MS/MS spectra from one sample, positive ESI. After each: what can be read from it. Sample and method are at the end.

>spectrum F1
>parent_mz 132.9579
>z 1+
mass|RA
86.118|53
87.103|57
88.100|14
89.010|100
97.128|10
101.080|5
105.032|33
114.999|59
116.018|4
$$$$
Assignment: Reads as inorganic or metal-containing ion. A better scan would help confirm this. Estimated probability 0.75. Retention 5.9 min.

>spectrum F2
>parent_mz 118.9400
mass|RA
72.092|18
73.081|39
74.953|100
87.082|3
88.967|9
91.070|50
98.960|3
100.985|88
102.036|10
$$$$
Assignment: Reads as inorganic or metal-containing ion. A better scan would help confirm this. Estimated probability 0.78. Retention 5.9 min.

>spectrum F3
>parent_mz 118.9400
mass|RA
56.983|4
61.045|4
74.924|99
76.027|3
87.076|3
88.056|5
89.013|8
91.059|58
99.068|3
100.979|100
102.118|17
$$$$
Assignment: Reads as inorganic or metal-containing ion. A better scan would help confirm this. Estimated probability 0.78. Retention 5.9 min.

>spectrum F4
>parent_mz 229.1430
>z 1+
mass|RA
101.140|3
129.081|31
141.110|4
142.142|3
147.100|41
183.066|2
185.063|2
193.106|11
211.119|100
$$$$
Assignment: Ion formula probably C12H21O4+. A better scan would help confirm this. Some main peaks are unassigned, so the spectrum may be mixed. Retention 5.9 min.

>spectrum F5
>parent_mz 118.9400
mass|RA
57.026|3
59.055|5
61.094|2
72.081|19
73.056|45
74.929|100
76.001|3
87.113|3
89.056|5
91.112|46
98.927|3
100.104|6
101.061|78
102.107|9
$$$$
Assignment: Reads as inorganic or metal-containing ion. A better scan would help confirm this. Estimated probability 0.78. Retention 5.9 min.

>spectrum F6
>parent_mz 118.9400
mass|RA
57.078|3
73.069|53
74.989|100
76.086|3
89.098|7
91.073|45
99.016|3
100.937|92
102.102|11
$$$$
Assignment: Reads as inorganic or metal-containing ion. A better scan would help confirm this. Estimated probability 0.78. Retention 6.0 min.

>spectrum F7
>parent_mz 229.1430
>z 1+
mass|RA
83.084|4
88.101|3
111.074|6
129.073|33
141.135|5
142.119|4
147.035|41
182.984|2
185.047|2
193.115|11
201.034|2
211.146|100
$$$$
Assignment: Composition C12H21O4+; not identified further. A better scan would help confirm this. Some main peaks are unassigned, so the spectrum may be mixed. Retention 5.9 min.

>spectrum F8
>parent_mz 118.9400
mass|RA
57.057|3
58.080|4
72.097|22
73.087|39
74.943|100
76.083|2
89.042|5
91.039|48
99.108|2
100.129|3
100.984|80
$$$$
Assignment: Reads as inorganic or metal-containing ion. A better scan would help confirm this. Estimated probability 0.78. Retention 6.0 min.

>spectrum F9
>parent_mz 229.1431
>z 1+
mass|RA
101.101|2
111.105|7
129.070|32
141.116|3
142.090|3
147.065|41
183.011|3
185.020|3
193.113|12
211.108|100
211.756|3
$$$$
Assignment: Composition C12H21O4+; not identified further. A better scan would help confirm this. Some main peaks are unassigned, so the spectrum may be mixed. Retention 6.0 min.

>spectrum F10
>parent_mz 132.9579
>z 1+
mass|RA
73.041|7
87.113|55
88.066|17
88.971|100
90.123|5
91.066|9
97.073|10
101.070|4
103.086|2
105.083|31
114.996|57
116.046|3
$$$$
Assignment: Reads as inorganic or metal-containing ion. A better scan would help confirm this. Estimated probability 0.71. Retention 5.9 min.

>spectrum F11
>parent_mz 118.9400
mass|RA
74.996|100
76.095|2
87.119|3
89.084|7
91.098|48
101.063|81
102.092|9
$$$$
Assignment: Reads as inorganic or metal-containing ion. A better scan would help confirm this. Estimated probability 0.78. Retention 6.0 min.

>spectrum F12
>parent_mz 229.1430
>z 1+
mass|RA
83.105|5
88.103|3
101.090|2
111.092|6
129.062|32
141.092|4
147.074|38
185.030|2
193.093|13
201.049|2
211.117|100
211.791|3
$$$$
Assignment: Ion formula probably C12H21O4+. A better scan would help confirm this. Some main peaks are unassigned, so the spectrum may be mixed. Retention 5.9 min.

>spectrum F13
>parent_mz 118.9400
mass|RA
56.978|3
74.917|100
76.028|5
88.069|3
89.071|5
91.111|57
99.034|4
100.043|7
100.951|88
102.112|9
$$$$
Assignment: Reads as inorganic or metal-containing ion. A better scan would help confirm this. Estimated probability 0.78. Retention 6.0 min.

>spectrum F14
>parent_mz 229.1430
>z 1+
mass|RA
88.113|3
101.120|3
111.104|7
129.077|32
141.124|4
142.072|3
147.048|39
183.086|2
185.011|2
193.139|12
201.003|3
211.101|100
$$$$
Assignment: Ion formula probably C12H21O4+. A better scan would help confirm this. Some main peaks are unassigned, so the spectrum may be mixed. Retention 5.9 min.

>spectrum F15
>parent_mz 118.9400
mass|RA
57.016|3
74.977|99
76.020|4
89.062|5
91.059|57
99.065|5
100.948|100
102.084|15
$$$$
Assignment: Reads as inorganic or metal-containing ion. A better scan would help confirm this. Estimated probability 0.78. Retention 6.0 min.

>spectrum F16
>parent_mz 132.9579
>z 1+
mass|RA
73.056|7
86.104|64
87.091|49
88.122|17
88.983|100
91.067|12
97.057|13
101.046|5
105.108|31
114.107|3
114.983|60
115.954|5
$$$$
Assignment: Reads as inorganic or metal-containing ion. A better scan would help confirm this. Estimated probability 0.77. Retention 5.9 min.

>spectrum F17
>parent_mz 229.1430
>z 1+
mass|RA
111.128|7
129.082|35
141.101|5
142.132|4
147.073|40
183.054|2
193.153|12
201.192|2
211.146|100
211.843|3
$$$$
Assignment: Ion formula probably C12H21O4+. A better scan would help confirm this. Some main peaks are unassigned, so the spectrum may be mixed. Retention 6.0 min.

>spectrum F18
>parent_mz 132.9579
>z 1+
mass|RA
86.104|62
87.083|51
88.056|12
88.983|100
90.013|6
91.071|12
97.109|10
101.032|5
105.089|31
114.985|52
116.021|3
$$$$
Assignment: Reads as inorganic or metal-containing ion. A better scan would help confirm this. Estimated probability 0.77. Retention 5.9 min.

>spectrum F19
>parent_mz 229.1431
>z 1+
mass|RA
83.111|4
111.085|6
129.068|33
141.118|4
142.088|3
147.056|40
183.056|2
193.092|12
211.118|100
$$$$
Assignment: Composition C12H21O4+; not identified further. A better scan would help confirm this. Some main peaks are unassigned, so the spectrum may be mixed. Retention 6.0 min.

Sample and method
Sample origin: Homo sapiens
Mass spectrometer: LTQ Orbitrap Velos (Thermo Scientific)
Study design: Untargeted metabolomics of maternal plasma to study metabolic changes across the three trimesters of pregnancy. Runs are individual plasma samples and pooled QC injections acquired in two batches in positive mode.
Sample metadata: material: maternal plasma
Study: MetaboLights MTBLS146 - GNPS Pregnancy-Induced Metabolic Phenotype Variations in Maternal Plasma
